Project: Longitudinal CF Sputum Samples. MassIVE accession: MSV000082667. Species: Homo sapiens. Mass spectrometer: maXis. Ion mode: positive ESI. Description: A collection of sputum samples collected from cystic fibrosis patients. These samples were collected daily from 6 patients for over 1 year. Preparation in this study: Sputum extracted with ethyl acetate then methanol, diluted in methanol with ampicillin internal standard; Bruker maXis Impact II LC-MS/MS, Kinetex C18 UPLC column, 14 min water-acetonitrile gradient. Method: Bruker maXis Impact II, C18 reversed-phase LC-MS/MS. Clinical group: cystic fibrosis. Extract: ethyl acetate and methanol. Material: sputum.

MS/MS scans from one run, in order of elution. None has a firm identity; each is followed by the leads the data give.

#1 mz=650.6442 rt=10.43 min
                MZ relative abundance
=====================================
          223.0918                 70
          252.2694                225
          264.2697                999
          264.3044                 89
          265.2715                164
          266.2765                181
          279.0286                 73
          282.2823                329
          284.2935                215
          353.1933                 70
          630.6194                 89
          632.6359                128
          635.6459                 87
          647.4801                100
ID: Best ion formula, uncertain: C42H84NO3+.

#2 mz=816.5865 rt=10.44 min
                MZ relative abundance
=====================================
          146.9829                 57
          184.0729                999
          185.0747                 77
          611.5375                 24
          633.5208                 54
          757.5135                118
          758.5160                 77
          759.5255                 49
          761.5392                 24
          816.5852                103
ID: Best ion formula, uncertain: C46H84NNaO7P+. Class: Glycerophospholipids. (p = 0.85).
Annotated peaks: m/z 816.5852 precursor | m/z 759.5255 C43H77NaO7P+ (loss of C3H7N) | m/z 757.5135 C43H75NaO7P+ (loss of C3H9N) | m/z 146.9829 C4H4O4P+

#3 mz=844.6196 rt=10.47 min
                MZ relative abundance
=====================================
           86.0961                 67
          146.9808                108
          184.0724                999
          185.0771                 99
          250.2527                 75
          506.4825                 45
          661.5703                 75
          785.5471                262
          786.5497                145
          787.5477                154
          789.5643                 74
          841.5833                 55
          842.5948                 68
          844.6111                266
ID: Best ion formula, uncertain: C48H88NNaO7P+. (p = 0.52).
Annotated peaks: m/z 844.6111 precursor | m/z 787.5477 C44H79NNaO7P+• | m/z 786.5497 C45H80NaO7P+• | m/z 250.2527 C17H32N+ | m/z 146.9808 C2H5NaO4P+ | m/z 86.0961 C5H12N+

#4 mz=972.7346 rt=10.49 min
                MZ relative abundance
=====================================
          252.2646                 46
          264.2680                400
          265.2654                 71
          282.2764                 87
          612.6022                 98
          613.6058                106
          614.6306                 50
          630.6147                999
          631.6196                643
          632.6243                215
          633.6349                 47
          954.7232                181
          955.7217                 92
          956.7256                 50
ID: Ion C54H102NO13+, likely [M+H]+ of C54H101NO13; structure open. Class: Sphingolipids. A better scan would help confirm this. (p = 0.92).
Annotated peaks: m/z 954.7232 C54H100NO12+ (loss of H2O) | m/z 630.6147 C42H80NO2+ | m/z 264.2680 C18H34N+

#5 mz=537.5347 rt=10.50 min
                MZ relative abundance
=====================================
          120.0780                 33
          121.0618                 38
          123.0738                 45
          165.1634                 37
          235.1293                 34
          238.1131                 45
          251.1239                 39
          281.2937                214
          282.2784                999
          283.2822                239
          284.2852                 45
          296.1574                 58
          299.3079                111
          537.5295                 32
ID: [M+H]+ of C34H68N2O2; a weak lead is N-[2-(hexadecanoylamino)ethyl]hexadecanamide, CCCCCCCCCCCCCCCC(=O)NCCNC(=O)CCCCCCCCCCCCCCC or something close to it. A better scan would help confirm this. (p = 0.58).
Ranked candidates for C34H68N2O2 [M+H]+: N-[2-(hexadecanoylamino)ethyl]hexadecanamide, CCCCCCCCCCCCCCCC(=O)NCCNC(=O)CCCCCCCCCCCCCCC: 0.58 | something else: 0.42
Annotated peaks: m/z 537.5295 precursor | m/z 282.2784 C18H36NO+ | m/z 281.2937 C18H37N2+

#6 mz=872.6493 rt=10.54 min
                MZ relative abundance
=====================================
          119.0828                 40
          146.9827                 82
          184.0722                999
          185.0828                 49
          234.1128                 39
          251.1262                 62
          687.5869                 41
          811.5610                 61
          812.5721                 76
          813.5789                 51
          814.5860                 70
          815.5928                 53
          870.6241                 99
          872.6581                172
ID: Tentatively the lipid PC O-44:8 (C52H90NO7P, [M+H]+). (p = 0.56).
Annotated peaks: m/z 872.6581 precursor | m/z 815.5928 C49H84O7P+ (loss of C3H7N) | m/z 813.5789 C49H82O7P+ (loss of C3H9N) | m/z 251.1262 C14H19O4+ | m/z 184.0722 C5H15NO4P+

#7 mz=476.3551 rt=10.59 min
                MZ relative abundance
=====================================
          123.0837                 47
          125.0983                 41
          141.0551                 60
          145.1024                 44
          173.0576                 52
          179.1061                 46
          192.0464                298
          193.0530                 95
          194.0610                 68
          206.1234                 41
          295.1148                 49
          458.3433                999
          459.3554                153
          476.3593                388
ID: Ranked ion formulas (unconfirmed): C29H50NO2S+, score 0.24. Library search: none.

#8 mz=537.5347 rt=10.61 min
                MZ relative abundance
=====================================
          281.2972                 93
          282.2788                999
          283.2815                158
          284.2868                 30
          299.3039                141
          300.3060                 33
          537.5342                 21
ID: [M+H]+ of C34H68N2O2; a weak lead is N-[2-(hexadecanoylamino)ethyl]hexadecanamide, CCCCCCCCCCCCCCCC(=O)NCCNC(=O)CCCCCCCCCCCCCCC or something close to it. Class: Fatty Acyls. A better scan would help confirm this. (p = 0.59).
Ranked candidates for C34H68N2O2 [M+H]+: N-[2-(hexadecanoylamino)ethyl]hexadecanamide, CCCCCCCCCCCCCCCC(=O)NCCNC(=O)CCCCCCCCCCCCCCC: 0.59 | something else: 0.41
Annotated peaks: m/z 537.5342 precursor | m/z 299.3039 C18H39N2O+ | m/z 282.2788 C18H36NO+

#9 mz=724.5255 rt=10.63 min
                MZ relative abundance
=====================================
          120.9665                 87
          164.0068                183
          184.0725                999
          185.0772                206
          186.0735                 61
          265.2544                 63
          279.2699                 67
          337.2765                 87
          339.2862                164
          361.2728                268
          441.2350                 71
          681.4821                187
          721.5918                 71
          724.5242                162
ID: The ion is C41H75NO7P+. Class: Glycerophospholipids. A better scan would help confirm this. (p = 0.97).
Annotated peaks: m/z 724.5242 precursor | m/z 681.4821 C39H70O7P+ (loss of C2H5N) | m/z 361.2728 C23H37O3+ | m/z 184.0725 C5H15NO4P+

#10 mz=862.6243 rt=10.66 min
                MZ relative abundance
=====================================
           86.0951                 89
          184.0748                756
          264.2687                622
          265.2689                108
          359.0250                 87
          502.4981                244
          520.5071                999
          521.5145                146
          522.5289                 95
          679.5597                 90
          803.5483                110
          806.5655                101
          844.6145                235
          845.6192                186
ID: Losses from the precursor: H2O to 844.6145. No confident formula. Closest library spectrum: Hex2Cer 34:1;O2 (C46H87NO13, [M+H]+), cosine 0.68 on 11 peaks; too weak to name it.

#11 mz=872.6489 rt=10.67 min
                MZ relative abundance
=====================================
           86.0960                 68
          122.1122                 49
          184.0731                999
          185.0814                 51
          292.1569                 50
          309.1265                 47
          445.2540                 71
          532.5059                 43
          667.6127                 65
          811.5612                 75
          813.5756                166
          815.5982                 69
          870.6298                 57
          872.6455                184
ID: Best ion formula, uncertain: C52H91NO7P+. (p = 0.58).
Annotated peaks: m/z 872.6455 precursor | m/z 813.5756 C49H82O7P+ (loss of C3H9N) | m/z 667.6127 C42H84O3P+ | m/z 532.5059 C35H66NO2+ | m/z 309.1265 C23H17O+ | m/z 184.0731 C5H15NO4P+ | m/z 86.0960 C5H12N+

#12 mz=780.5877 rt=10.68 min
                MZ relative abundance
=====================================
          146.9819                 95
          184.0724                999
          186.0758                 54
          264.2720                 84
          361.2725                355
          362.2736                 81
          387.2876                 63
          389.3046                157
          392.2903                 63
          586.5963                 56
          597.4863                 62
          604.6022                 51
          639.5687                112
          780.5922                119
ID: Best ion formula, uncertain: C45H83NO7P+. Class: Glycerophospholipids. (p = 0.86).
Annotated peaks: m/z 780.5922 precursor | m/z 639.5687 C43H75O3+ | m/z 604.6022 C40H78NO2+ | m/z 597.4863 C39H65O4+ | m/z 392.2903 C20H43NO4P+ | m/z 389.3046 C25H41O3+ | m/z 387.2876 C25H39O3+ | m/z 361.2725 C23H37O3+ | m/z 184.0724 C5H15NO4P+

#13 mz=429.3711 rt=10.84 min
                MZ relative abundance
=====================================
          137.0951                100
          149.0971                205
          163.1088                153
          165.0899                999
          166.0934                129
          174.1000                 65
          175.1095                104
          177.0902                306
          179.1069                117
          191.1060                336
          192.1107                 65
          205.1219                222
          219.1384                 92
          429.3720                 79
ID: Ion C29H49O2+, likely [M+H]+ of C29H48O2; structure open. Class: Prenol lipids. (p = 0.71).
Ranked candidates for C29H48O2 [M+H]+: C=C(C)CCCC(C)CCCC(C)CCCC1(C)CCc2c(C)c(O)c(C)c(C)c2O1: 0.30 | C=C(C)C(CCC(C)CCCC(C)C)CCC1(C)CCc2c(C)c(O)c(C)c(C)c2O1: 0.03 | something else: 0.67
Annotated peaks: m/z 429.3720 precursor | m/z 205.1219 C13H17O2+ | m/z 191.1060 C12H15O2+ | m/z 179.1069 C11H15O2+ | m/z 177.0902 C11H13O2+ | m/z 165.0899 C10H13O2+ | m/z 137.0951 C9H13O+

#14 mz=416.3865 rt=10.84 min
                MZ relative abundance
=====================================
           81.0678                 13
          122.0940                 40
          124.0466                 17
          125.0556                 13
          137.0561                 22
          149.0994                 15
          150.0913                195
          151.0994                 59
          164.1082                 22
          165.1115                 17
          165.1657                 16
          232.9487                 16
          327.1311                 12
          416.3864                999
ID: Small ions: 165.1115 C7H17O4+, 150.0913 C9H12NO+. No confident formula. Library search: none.

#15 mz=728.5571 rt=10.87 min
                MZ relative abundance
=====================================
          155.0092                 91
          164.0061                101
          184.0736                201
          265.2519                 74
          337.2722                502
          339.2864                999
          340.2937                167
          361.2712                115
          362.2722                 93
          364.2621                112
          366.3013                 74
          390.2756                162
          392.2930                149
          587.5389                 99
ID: The ion is C41H79NO7P+.

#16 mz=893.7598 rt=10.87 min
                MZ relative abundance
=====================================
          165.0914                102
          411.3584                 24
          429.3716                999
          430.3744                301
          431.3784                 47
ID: Best ion formula, uncertain: C58H101O6+. A better scan would help confirm this. (p = 0.88).
Annotated peaks: m/z 429.3716 C29H49O2+ | m/z 165.0914 C10H13O2+

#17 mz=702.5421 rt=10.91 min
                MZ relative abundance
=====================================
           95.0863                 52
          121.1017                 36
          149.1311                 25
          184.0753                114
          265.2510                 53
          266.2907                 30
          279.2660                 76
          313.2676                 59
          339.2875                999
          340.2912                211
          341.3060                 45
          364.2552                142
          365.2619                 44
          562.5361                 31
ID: The ion is C39H77NO7P+. Class: Glycerophospholipids. A better scan would help confirm this. (p = 0.94).
Annotated peaks: m/z 339.2875 C21H39O3+ | m/z 265.2510 C18H33O+ | m/z 184.0753 C12H10NO+

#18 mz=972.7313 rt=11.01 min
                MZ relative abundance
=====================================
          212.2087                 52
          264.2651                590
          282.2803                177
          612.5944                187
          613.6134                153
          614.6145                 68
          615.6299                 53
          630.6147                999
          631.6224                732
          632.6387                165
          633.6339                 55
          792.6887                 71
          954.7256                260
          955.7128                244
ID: Ion C54H102NO13+, likely [M+H]+ of C54H101NO13; structure open. Class: Sphingolipids. A better scan would help confirm this. (p = 0.92).
Annotated peaks: m/z 792.6887 C45H94NO9+ | m/z 630.6147 C42H80NO2+ | m/z 613.6134 C42H79NO+•

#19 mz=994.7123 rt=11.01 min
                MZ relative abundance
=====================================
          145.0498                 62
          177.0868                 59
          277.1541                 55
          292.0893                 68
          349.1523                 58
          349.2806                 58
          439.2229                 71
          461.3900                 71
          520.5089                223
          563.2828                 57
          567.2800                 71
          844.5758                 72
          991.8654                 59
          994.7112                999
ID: The ion is C54H101NNaO13+. This ion alone may not settle the call.

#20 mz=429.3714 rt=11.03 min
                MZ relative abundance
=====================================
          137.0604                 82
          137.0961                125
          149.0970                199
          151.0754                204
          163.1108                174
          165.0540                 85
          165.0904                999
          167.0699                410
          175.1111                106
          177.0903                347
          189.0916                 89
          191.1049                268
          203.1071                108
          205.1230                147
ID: The ion is C29H49O2+. A better scan would help confirm this. (p = 0.93).
Annotated peaks: m/z 203.1071 C13H15O2+ | m/z 177.0903 C11H13O2+ | m/z 175.1111 C12H15O+ | m/z 165.0904 C10H13O2+ | m/z 163.1108 C11H15O+ | m/z 151.0754 C9H11O2+ | m/z 137.0961 C9H13O+

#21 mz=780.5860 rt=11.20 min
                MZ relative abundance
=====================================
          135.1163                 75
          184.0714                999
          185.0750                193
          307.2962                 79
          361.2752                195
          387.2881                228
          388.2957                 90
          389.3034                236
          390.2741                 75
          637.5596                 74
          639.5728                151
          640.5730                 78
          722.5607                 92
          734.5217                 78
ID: Best ion formula, uncertain: C45H83NO7P+. A better scan would help confirm this.

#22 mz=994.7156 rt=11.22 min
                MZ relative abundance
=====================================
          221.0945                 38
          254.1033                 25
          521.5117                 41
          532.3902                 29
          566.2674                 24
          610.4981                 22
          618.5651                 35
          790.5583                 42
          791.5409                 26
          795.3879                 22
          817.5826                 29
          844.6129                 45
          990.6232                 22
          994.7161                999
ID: The ion is C54H101NNaO13+. This ion alone may not settle the call.

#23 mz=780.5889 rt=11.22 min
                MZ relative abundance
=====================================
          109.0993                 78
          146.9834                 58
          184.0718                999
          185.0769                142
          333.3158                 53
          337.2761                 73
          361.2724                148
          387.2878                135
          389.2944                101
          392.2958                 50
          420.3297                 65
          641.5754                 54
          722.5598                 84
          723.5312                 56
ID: Best ion formula, uncertain: C45H83NO7P+. Class: Glycerophospholipids. (p = 0.80).
Annotated peaks: m/z 723.5312 C42H76O7P+ (loss of C3H7N) | m/z 387.2878 C25H39O3+ | m/z 361.2724 C23H37O3+ | m/z 184.0718 C9H12O4+• | m/z 146.9834 C4H4O4P+

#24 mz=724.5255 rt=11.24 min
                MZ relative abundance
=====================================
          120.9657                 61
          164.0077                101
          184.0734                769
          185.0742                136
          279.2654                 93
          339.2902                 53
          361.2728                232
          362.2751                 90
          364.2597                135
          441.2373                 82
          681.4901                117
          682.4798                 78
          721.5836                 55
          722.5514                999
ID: Best ion formula, uncertain: C41H75NO7P+. A better scan would help confirm this.

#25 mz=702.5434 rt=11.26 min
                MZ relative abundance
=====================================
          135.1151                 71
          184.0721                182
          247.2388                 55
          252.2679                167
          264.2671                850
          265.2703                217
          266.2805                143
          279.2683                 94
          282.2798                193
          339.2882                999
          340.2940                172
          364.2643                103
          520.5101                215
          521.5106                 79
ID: Best ion formula, uncertain: C39H77NO7P+. Class: Glycerophospholipids. (p = 0.79).
Annotated peaks: m/z 339.2882 C21H39O3+ | m/z 279.2683 C19H35O+ | m/z 264.2671 C18H34N+ | m/z 252.2679 C17H34N+ | m/z 184.0721 C5H15NO4P+

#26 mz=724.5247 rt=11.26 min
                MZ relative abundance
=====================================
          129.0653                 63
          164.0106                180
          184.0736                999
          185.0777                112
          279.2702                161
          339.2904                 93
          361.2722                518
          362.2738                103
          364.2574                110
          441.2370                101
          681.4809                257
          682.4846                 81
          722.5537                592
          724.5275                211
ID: Best ion formula, uncertain: C39H76NNaO7P+. This ion alone may not settle the call. (p = 0.77).
Annotated peaks: m/z 724.5275 precursor | m/z 681.4809 C37H71NaO7P+ (loss of C2H5N) | m/z 441.2370 C21H39NaO6P+ | m/z 361.2722 C23H37O3+

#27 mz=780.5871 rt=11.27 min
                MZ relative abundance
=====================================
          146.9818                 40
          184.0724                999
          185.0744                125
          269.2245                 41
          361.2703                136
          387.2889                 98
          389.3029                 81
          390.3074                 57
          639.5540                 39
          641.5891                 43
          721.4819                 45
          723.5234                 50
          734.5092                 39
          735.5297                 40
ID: Ion C45H83NO7P+, likely [M+H]+ of C45H82NO7P; structure open. Class: Glycerophospholipids. (p = 0.98).
Annotated peaks: m/z 735.5297 C43H76O7P+ (loss of C2H7N) | m/z 389.3029 C25H41O3+ | m/z 387.2889 C25H39O3+ | m/z 184.0724 C5H15NO4P+

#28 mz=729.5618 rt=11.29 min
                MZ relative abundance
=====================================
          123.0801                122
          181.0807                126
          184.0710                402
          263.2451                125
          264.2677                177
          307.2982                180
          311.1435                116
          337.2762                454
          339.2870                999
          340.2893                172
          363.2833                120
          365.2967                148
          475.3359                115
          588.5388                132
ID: Best ion formula, uncertain: C41H79NO7P+. The selected precursor is its M+1 isotope peak.

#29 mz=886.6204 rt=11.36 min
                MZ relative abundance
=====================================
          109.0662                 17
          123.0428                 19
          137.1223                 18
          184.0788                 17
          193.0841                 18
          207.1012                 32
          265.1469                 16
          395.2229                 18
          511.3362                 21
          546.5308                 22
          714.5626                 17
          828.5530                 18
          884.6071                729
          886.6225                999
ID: The ion is C46H89NNaO13+. This ion alone may not settle the call.
